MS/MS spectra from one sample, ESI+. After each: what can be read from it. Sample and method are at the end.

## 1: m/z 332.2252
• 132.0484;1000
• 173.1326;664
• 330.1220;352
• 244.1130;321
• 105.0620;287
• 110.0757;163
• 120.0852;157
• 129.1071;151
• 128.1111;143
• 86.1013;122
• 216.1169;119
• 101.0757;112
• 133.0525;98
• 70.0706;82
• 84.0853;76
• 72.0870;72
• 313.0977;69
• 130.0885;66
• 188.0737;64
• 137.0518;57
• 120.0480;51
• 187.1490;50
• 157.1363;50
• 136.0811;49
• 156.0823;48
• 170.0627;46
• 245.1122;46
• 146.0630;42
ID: Tentative composition C20H30NO3+. The call may need more than this one scan. Much of the strong signal is not assigned to this ion. tR 3.0 min.

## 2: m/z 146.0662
• 128.0539;1000 [C6H10NS+ (H2O lost)]
• 146.0639;345 [C6H12NOS+ precursor]
• 129.0512;323
• 91.0592;176 [C4H11S+ (C2HNO lost)]
• 117.0618;88
• 105.0487;74
• 130.0453;50
• 118.0684;45 [C5H12NS+ (CO lost)]
• 101.0432;42 [C5H9S+ (CH3NO lost)]
• 77.0440;35
• 119.0542;29
• 95.0544;28
• 75.0290;24
• 103.0586;24
• 89.0434;19
• 90.0511;13
• 116.0545;11
• 102.0402;11
ID: Ion C6H12NOS+, likely [M+H]+ of C6H11NOS; structure open. tR 3.1 min.

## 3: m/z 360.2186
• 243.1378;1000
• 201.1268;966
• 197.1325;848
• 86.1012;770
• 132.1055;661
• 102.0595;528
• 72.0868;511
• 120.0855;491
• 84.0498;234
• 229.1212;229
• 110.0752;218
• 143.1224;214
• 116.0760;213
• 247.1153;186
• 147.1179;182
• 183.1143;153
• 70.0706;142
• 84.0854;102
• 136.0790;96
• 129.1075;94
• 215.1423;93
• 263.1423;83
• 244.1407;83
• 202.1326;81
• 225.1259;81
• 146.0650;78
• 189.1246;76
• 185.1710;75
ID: Ion C16H30N3O6+, likely [M+H]+ of C16H29N3O6; structure open. tR 3.1 min.

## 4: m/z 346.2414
• 187.1481;1000 [C14H19+]
• 86.1018;351
• 142.1264;141
• 101.0757;105
• 143.1229;95
• 188.1509;81
• 275.1500;81
• 74.0658;73
• 215.1439;45 [C15H19O+]
• 169.1372;39
• 233.1542;35
• 132.1072;34
• 245.1902;33
• 126.1331;33
• 110.0753;32
• 120.0833;30
• 147.1171;23
• 124.1165;20
• 84.0871;18
• 230.1646;16
• 100.0806;16
• 144.1236;15
• 87.1046;14
• 86.0656;14
• 130.0912;14
• 129.1064;13
• 152.1111;13
• 84.0489;12
ID: Tentative composition C21H32NO3+. A better scan would help confirm this. tR 3.4 min.

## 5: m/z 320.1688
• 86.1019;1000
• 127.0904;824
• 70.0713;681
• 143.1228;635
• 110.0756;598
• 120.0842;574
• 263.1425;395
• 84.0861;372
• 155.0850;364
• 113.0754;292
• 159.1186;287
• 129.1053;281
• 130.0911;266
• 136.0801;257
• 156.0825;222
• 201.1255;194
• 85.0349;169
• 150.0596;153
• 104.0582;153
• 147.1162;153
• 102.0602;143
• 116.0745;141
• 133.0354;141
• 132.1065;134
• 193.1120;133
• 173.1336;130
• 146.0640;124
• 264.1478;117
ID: No annotation. tR 3.0 min.

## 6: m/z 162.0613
• 116.0539;1000 [C5H10NS+ (CH2O2 lost)]
• 162.0591;815 [C6H12NO2S+ precursor]
• 144.0486;789 [C6H10NOS+ (H2O lost)]
• 89.0435;234 [C4H9S+ (C2H3NO2 lost)]
• 117.0571;69
• 145.0518;64
• 134.0639;46 [C5H12NOS+ (CO lost)]
• 154.0440;23
• 90.0443;17
• 126.0381;16
ID: Ion C6H12NO2S+, likely [M+H]+ of C6H11NO2S; structure open. tR 3.1 min.

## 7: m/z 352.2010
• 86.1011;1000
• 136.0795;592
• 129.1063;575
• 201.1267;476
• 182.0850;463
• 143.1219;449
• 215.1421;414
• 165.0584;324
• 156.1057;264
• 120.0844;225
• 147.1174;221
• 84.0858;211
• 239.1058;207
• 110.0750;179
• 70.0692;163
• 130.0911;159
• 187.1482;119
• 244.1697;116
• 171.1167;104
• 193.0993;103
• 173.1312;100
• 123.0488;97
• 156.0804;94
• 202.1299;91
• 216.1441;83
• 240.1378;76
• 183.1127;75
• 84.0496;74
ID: No annotation. tR 2.9 min.

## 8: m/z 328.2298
• 215.1425;1000 [C15H19O+]
• 229.1580;488 [C16H21O+ (C5H9NO lost)]
• 70.0706;394
• 86.1012;209
• 116.0756;112
• 183.1527;109
• 169.1366;103
• 216.1467;69
• 110.0755;60
• 230.1611;58
• 185.1697;57
• 164.0975;48
• 98.0658;45
• 120.0844;44
• 156.0822;42 [C11H10N+]
• 129.1066;41
• 72.0858;40
• 84.0860;38
• 132.0496;37
• 130.0909;36
• 197.1312;36
• 146.0645;36
• 211.1481;32
• 204.1382;32
• 147.1176;27
• 244.1134;26
• 136.0792;24
• 196.1469;22
ID: Tentative composition C21H30NO2+. The call may need more than this one scan. tR 3.0 min.

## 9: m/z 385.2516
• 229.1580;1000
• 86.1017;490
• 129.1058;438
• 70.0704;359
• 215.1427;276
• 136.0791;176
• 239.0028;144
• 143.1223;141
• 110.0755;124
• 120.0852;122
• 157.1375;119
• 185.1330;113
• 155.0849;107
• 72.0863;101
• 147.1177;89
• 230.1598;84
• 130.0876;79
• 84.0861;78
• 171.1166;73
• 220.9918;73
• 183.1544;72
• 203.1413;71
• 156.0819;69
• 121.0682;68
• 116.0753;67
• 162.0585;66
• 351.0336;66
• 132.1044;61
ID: No confident match or formula. tR 3.3 min.

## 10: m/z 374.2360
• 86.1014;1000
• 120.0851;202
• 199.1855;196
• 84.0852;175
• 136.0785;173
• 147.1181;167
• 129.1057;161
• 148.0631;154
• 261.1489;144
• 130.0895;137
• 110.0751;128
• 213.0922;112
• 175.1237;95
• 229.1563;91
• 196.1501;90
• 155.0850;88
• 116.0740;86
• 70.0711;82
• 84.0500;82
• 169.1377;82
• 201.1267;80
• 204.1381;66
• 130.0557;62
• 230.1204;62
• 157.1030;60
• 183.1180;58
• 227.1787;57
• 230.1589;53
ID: No confident match or formula. tR 2.8 min.

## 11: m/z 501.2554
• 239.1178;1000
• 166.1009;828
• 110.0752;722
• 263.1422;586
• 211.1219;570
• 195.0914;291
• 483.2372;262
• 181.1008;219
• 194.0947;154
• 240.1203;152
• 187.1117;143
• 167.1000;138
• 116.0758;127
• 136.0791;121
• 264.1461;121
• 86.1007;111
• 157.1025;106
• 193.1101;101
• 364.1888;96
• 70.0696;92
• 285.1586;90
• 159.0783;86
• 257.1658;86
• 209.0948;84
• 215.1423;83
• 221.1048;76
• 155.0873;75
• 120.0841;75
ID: No confident match or formula. tR 2.9 min.

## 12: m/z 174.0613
• 128.0536;1000 [C6H10NS+ (CH2O2 lost)]
• 146.0646;670 [C6H12NOS+ (CO lost)]
• 132.0489;417 [C5H10NOS+ (C2H2O lost)]
• 129.0501;127
• 118.0701;124 [C5H12NS+ (C2O2 lost)]
• 104.0537;111 [C4H10NS+ (C3H2O2 lost)]
• 91.0588;78 [C4H11S+ (C3HNO2 lost)]
• 117.0610;57
• 147.0697;43
• 133.0505;28
• 105.0517;19
• 130.0498;19
• 119.0668;17
• 95.0518;16
• 103.0598;14
ID: Tentative composition C7H12NO2S+. tR 3.1 min.
Possible structures for C7H13NO3S [M+H-H2O]+ (probability): N-acetyl-dl-methionine, CSCCC(NC(C)=O)C(=O)O: 0.21 | none of these: 0.79

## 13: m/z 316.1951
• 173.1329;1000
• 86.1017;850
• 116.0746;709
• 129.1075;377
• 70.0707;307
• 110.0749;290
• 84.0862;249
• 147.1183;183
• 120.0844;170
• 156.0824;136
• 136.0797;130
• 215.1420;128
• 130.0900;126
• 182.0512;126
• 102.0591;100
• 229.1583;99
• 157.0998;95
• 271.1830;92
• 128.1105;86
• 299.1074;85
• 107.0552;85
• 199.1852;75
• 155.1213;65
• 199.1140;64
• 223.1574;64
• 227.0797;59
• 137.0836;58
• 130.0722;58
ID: No confident match or formula. tR 2.8 min.

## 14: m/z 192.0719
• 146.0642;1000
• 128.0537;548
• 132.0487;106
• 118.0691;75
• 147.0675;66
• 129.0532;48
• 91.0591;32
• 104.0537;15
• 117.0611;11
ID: Tentative composition C4H10N5O4+. May be an in-source fragment. tR 3.1 min.

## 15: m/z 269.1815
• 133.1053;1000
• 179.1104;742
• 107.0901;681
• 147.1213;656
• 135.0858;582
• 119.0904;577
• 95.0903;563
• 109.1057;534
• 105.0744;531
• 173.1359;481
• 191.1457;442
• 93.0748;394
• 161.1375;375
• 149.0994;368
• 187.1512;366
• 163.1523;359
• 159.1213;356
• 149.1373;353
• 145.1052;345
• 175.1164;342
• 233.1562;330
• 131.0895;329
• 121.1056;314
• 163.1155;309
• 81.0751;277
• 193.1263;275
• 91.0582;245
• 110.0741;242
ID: Unknown. tR 3.1 min.

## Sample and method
Species: Mus musculus
Instrument: impact
Study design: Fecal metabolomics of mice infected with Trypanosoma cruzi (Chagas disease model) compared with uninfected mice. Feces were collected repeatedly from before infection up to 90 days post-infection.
Method: LC-MS C18 positive ESI, maXis Impact
Time: day 17 post-infection
Treatment: Trypanosoma cruzi infection (CL+Luc)
Health: Chagas disease (infected)
Latitude and longitude as deposited: 32.84 N, 117.26 W
Material: feces
Infection phase: post
Extract: 50% methanol
Repository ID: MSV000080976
